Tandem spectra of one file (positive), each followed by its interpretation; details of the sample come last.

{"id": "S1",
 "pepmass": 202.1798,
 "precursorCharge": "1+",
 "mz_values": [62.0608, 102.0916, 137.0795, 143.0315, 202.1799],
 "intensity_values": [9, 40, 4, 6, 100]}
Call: [M+H]+ of C11H23NO2, probably 4-Hydroxy-1-(2-hydroxyethyl)-2,2,6,6-tetramethylpiperidine, CC1(C)CC(O)CC(C)(C)N1CCO. The spectrum may be mixed. tR 931 s. CE 35.
Peak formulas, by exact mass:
  202.1799 C11H24NO2+ precursor
  102.0916 C5H12NO+
  62.0608 C2H8NO+
Candidates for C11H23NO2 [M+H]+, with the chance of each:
  4-Hydroxy-1-(2-hydroxyethyl)-2,2,6,6-tetramethylpiperidine, CC1(C)CC(O)CC(C)(C)N1CCO 77%
  something else 23%

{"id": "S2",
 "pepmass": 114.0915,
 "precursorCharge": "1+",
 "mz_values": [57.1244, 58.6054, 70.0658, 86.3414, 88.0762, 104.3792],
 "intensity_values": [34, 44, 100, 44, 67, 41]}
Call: Ion C6H12NO+, likely [M+H]+ of C6H11NO; structure open. tR 935 s. CE 35.
Peak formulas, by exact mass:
  88.0762 C4H10NO+ (C2H2 lost)
  70.0658 C4H8N+ (C2H4O lost)
Candidates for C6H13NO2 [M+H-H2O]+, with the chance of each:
  4-(2-Hydroxyethyl)morpholine, OCCN1CCOCC1 16%
  something else 84%

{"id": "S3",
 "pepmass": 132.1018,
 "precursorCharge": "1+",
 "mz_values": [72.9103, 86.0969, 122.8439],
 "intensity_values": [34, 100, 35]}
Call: Ion C6H14NO2+, likely [M+H]+ of C6H13NO2; structure open. Class: Carboxylic acids and derivatives. The spectrum may be mixed. tR 935 s. CE 35.
Peak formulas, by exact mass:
  86.0969 C5H12N+ (CH2O2 lost)
Candidates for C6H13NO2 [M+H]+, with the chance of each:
  Isoleucine, CCC(C)C(N)C(=O)O 27%
  Leucine, CC(C)CC(N)C(=O)O 6%
  something else 67%

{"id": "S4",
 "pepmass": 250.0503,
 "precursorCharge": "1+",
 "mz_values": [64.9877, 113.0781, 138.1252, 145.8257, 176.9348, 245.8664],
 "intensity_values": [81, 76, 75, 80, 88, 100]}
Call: The ion is C7H17KNO4S+. Another ion of the same compound would help confirm this. Much of the strong signal is not assigned to this ion. tR 935 s. CE 35.

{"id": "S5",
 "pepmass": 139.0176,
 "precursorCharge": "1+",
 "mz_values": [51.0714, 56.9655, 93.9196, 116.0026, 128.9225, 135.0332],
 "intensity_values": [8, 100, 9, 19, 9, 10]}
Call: Reads as inorganic or metal-containing ion. tR 938 s. CE 35.

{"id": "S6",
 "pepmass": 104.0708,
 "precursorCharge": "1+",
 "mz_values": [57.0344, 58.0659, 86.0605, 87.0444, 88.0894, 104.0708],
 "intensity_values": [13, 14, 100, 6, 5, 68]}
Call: [M+H]+ of C4H9NO2; best candidate, uncertain: 3-aminoisobutanoic acid, CC(CN)C(=O)O. tR 941 s. CE 35.
Peak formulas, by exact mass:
  104.0708 C4H10NO2+ precursor
  87.0444 C4H7O2+ (NH3 lost)
  86.0605 C4H8NO+ (H2O lost)
  58.0659 C3H8N+ (CH2O2 lost)
  57.0344 C3H5O+ (CH5NO lost)
Candidates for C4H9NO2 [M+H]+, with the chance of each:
  3-aminoisobutanoic acid, CC(CN)C(=O)O 62%
  something else 38%

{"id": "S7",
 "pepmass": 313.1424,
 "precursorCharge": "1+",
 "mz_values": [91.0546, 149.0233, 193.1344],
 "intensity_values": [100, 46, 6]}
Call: Likely Benzyl butyl phthalate, CCCCOC(=O)c1ccccc1C(=O)OCc1ccccc1 or a close isomer (C19H20O4, [M+H]+). Class: Benzene and substituted derivatives. tR 942 s. CE 35.
Peak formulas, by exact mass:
  149.0233 C8H5O3+
  91.0546 C7H7+
Candidates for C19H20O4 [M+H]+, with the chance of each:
  Benzyl butyl phthalate, CCCCOC(=O)c1ccccc1C(=O)OCc1ccccc1 86%
  something else 14%

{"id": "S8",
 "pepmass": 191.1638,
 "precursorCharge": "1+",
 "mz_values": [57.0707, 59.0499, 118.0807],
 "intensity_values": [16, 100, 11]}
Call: The ion is C10H23O3+. tR 945 s. CE 35.
Peak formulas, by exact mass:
  59.0499 C3H7O+
  57.0707 C4H9+
Candidates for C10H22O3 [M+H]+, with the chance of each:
  1-(1-butoxypropan-2-yloxy)propan-2-ol, CCCCOCC(C)OCC(C)O 11%
  3-(1-butoxypropan-2-yloxy)propan-1-ol, CCCCOCC(C)OCCCO 3%
  something else 86%

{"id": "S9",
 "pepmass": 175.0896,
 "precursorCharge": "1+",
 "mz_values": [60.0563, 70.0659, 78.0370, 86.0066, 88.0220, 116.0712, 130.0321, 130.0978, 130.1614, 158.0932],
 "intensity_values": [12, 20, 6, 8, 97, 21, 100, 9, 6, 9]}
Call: [M+H]+ of C7H14N2OS; best candidate, uncertain: N,N-dimethylmorpholine-4-carbothioamide, CN(C)C(=S)N1CCOCC1. tR 945 s. CE 35.
Peak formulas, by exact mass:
  130.0321 C5H8NOS+ (C2H7N lost)
  88.0220 C3H6NS+ (C4H9NO lost)
  86.0066 C3H4NS+ (C4H11NO lost)
  78.0370 C2H8NS+ (C5H7NO lost)
  70.0659 C4H8N+
Candidates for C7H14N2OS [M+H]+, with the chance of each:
  N,N-dimethylmorpholine-4-carbothioamide, CN(C)C(=S)N1CCOCC1 56%
  something else 44%

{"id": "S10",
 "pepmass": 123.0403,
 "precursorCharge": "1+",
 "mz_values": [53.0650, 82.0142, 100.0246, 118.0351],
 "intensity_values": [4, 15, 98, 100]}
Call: Likely magnesium adduct ion: MgC4H7N2O+. tR 945 s. CE 35.

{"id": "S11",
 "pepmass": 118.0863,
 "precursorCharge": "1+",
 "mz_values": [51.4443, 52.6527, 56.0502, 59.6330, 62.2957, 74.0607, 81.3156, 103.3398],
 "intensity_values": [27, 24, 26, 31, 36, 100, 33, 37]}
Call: The ion is C5H12NO2+. Much of the strong signal is not assigned to this ion. tR 948 s. CE 35.

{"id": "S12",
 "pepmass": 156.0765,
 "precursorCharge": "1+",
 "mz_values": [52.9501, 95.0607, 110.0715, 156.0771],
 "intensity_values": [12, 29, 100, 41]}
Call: Ion C6H10N3O2+, likely [M+H]+ of C6H9N3O2; structure open. The spectrum may be mixed. tR 952 s. CE 35.
Peak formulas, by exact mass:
  156.0771 C6H10N3O2+ precursor
  110.0715 C5H8N3+ (CH2O2 lost)
  95.0607 C5H7N2+ (CH3NO2 lost)
Candidates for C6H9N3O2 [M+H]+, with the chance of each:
  histidine, NC(Cc1c[nH]cn1)C(=O)O 32%
  3-Imidazolyl-alanine, NC(Cc1ncc[nH]1)C(=O)O 7%
  Cc1ncc(N)n1CC(=O)O (in silico) 5%
  something else 56%

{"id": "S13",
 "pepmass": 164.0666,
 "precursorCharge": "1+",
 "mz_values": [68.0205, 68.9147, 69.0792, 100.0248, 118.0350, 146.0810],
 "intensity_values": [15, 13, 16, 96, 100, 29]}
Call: Likely magnesium adduct ion: MgC6H10N3O+. tR 952 s. CE 35.

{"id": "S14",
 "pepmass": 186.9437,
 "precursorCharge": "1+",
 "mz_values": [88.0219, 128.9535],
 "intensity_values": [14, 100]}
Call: Reads as inorganic or metal-containing ion. tR 952 s. CE 35.

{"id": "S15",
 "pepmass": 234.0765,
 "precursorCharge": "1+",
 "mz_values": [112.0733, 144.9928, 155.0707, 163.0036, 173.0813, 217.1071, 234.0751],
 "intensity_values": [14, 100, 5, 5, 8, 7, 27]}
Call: [M+Na]+ of C7H17NO4S; best candidate, uncertain: C[N+](C)(CCO)CCCS(=O)(=O)[O-]. tR 955 s. CE 35.
Peak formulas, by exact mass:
  234.0751 C7H17NNaO4S+ precursor
  163.0036 C3H8NaO4S+ (C4H9N lost)
  144.9928 C3H6NaO3S+ (C4H11NO lost)
  112.0733 C4H11NNaO+
Candidates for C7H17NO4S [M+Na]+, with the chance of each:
  C[N+](C)(CCO)CCCS(=O)(=O)[O-] 59%
  something else 41%

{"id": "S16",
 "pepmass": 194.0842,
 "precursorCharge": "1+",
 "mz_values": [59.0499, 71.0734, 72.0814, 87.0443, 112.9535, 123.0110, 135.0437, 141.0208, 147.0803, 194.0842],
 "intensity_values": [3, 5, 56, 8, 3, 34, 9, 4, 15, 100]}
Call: Ion formula probably C7H16NO3S+. tR 956 s. CE 35.
Peak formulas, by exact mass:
  194.0842 C7H16NO3S+ precursor
  123.0110 C3H7O3S+ (C4H9N lost)
  87.0443 C4H7O2+
  72.0814 C4H10N+
  59.0499 C3H7O+

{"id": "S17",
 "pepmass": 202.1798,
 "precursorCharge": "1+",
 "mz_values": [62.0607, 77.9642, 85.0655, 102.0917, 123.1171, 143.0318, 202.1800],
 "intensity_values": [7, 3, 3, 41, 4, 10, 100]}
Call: [M+H]+ of C11H23NO2, probably 4-Hydroxy-1-(2-hydroxyethyl)-2,2,6,6-tetramethylpiperidine, CC1(C)CC(O)CC(C)(C)N1CCO. The spectrum may be mixed. tR 956 s. CE 35.
Peak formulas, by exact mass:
  202.1800 C11H24NO2+ precursor
  123.1171 C9H15+ (C2H9NO2 lost)
  102.0917 C5H12NO+
  85.0655 C5H9O+
  62.0607 C2H8NO+
Candidates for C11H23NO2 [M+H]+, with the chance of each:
  4-Hydroxy-1-(2-hydroxyethyl)-2,2,6,6-tetramethylpiperidine, CC1(C)CC(O)CC(C)(C)N1CCO 77%
  1-(2-hydroxyethyl)-2,2,5,6-tetramethylpiperidin-4-ol, CC1C(O)CC(C)(C)N(CCO)C1C 4%
  1-(2-hydroxyethyl)-2,2,5,5-tetramethylpiperidin-4-ol, CC1(C)CN(CCO)C(C)(C)CC1O 4%
  something else 15%

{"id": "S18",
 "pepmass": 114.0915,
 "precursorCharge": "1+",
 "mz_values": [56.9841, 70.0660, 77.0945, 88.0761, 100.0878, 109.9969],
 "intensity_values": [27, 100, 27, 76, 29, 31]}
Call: Ion C6H12NO+, likely [M+H]+ of C6H11NO; structure open. tR 959 s. CE 35.
Peak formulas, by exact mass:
  88.0761 C4H10NO+ (C2H2 lost)
  70.0660 C4H8N+ (C2H4O lost)
Candidates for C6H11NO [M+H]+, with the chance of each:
  2,4,5-trimethyl-2,5-dihydro-1,3-oxazole, CC1=NC(C)OC1C 15%
  something else 85%

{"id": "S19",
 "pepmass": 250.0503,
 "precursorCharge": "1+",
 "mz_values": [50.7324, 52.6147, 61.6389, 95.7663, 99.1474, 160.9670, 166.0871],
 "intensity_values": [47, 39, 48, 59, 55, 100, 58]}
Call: The ion is C7H17KNO4S+. Another ion of the same compound would help confirm this. Much of the strong signal is not assigned to this ion. tR 959 s. CE 35.

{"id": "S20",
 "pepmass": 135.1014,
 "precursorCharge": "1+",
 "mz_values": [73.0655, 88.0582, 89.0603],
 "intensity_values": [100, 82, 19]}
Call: Ion C6H15O3+, likely [M+H]+ of C6H14O3; structure open. tR 959 s. CE 35.

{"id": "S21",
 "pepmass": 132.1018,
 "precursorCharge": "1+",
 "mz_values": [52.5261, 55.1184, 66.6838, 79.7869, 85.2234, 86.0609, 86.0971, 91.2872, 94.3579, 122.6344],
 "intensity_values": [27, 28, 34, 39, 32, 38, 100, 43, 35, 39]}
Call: The ion is C6H14NO2+. This scan alone may not settle the call. Much of the strong signal is not assigned to this ion. The spectrum may be mixed. tR 962 s. CE 35.

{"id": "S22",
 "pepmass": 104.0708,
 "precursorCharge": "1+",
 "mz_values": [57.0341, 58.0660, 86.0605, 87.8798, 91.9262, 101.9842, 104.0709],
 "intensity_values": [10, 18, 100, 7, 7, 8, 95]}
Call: [M+H]+ of C4H9NO2; best candidate, uncertain: 3-aminoisobutanoic acid, CC(CN)C(=O)O. tR 966 s. CE 35.
Peak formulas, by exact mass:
  104.0709 C4H10NO2+ precursor
  86.0605 C4H8NO+ (H2O lost)
  58.0660 C3H8N+ (CH2O2 lost)
  57.0341 C3H5O+ (CH5NO lost)
Candidates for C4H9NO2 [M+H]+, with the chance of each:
  3-aminoisobutanoic acid, CC(CN)C(=O)O 62%
  something else 38%

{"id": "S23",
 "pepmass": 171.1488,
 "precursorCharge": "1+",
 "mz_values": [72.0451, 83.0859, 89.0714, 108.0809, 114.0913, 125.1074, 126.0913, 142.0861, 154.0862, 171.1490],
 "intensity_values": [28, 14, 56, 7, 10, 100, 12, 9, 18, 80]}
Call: Ion C9H19N2O+, likely [M+H]+ of C9H18N2O; structure open. The spectrum may be mixed. tR 966 s. CE 35.
Peak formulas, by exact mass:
  171.1490 C9H19N2O+ precursor
  126.0913 C7H12NO+ (C2H7N lost)
  125.1074 C7H13N2+ (C2H6O lost)
  114.0913 C6H12NO+ (C3H7N lost)
  108.0809 C7H10N+ (C2H9NO lost)
  89.0714 C3H9N2O+ (C6H10 lost)
  83.0859 C6H11+ (C3H8N2O lost)
  72.0451 C3H6NO+ (C6H13N lost)

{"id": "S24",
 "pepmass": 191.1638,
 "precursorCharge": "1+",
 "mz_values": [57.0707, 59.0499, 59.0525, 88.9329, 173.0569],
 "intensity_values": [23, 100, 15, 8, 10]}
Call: Ion C10H23O3+, likely [M+H]+ of C10H22O3; structure open. tR 969 s. CE 35.
Peak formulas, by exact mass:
  59.0499 C3H7O+
  57.0707 C4H9+
Candidates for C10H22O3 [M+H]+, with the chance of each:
  3-(3-butoxypropoxy)propan-1-ol, CCCCOCCCOCCCO (in silico) 11%
  3-[3-(2-methylpropoxy)propoxy]propan-1-ol, CC(C)COCCCOCCCO 4%
  something else 85%

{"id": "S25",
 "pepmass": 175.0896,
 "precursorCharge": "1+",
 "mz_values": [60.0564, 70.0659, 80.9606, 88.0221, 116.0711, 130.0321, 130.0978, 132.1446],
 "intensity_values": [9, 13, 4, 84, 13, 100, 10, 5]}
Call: [M+H]+ of C7H14N2OS; best candidate, uncertain: N,N-dimethylmorpholine-4-carbothioamide, CN(C)C(=S)N1CCOCC1. tR 969 s. CE 35.
Peak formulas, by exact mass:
  130.0321 C5H8NOS+ (C2H7N lost)
  88.0221 C3H6NS+ (C4H9NO lost)
  70.0659 C4H8N+
Candidates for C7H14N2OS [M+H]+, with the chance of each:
  N,N-dimethylmorpholine-4-carbothioamide, CN(C)C(=S)N1CCOCC1 57%
  something else 43%

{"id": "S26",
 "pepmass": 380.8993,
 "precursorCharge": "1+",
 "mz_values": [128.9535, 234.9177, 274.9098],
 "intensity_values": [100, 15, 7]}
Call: Reads as inorganic or metal-containing ion. tR 973 s. CE 35.

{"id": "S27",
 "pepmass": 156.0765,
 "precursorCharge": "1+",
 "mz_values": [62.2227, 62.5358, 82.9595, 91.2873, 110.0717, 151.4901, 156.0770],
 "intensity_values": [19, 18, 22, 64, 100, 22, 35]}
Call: The ion is C6H10N3O2+. This scan alone may not settle the call. Much of the strong signal is not assigned to this ion. tR 976 s. CE 35.

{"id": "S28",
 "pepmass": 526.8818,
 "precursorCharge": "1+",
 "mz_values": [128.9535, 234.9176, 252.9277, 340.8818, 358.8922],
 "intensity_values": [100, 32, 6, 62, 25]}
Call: Reads as inorganic or metal-containing ion. tR 976 s. CE 35.

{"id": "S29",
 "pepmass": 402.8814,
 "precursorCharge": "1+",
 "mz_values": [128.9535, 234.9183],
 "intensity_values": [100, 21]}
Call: Reads as inorganic or metal-containing ion. tR 976 s. CE 35.

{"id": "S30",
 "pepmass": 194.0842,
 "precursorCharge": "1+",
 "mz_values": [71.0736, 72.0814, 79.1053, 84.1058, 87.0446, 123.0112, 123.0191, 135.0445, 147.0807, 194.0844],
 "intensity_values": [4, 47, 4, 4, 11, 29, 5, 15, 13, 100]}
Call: Ion formula probably C7H16NO3S+. tR 979 s. CE 35.
Peak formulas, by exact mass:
  194.0844 C7H16NO3S+ precursor
  123.0112 C3H7O3S+ (C4H9N lost)
  87.0446 C4H7O2+
  72.0814 C4H10N+

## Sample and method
Organism: Mus musculus
Mass spectrometer: Thermo Q Exactive Orbitrap
Study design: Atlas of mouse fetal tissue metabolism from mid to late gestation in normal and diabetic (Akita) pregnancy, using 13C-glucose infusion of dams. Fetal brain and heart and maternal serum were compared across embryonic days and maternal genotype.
This injection: health: normal pregnancy (euglycemic); material: maternal serum; genotype: wild type dam; time: embryonic day 12; treatment: 13C-glucose infusion of dam for 3 hours
Study: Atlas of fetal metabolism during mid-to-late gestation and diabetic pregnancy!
